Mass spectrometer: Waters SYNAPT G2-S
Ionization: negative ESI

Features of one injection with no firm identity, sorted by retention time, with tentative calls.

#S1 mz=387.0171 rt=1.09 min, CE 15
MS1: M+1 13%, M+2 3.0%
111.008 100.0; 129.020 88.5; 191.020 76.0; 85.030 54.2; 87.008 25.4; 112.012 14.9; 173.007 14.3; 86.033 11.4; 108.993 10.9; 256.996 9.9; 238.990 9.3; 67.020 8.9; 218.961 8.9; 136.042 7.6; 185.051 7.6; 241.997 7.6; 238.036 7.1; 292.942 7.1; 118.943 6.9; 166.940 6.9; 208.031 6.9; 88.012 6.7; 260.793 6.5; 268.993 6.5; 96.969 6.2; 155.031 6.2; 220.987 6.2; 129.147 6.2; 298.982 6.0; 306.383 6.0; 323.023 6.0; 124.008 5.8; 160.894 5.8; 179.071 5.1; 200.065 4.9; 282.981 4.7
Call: No confident formula. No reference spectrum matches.

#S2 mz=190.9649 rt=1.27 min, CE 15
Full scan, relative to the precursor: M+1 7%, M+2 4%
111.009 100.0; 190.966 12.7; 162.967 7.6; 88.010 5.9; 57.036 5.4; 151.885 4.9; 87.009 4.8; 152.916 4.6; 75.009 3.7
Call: Neutral losses: SO3 to 111.009. Tentative formulas, best first: C5H3O6S-, score 0.88. If right, neutral C5H4O6S, [M-H]-. Assuming C5H3O6S-: fragment formulas: 111.009 C5H3O3-, 87.009 C3H3O3-. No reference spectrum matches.

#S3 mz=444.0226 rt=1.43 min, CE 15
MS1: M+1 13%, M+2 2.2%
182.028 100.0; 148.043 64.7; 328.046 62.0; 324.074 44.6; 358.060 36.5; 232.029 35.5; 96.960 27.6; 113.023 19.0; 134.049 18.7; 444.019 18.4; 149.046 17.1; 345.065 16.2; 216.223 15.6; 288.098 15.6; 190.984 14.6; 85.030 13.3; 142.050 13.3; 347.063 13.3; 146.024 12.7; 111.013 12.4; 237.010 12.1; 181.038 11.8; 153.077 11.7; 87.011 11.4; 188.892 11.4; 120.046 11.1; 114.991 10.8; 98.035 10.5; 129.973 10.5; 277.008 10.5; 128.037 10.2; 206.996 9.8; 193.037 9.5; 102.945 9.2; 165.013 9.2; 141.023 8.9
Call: No confident formula. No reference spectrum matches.
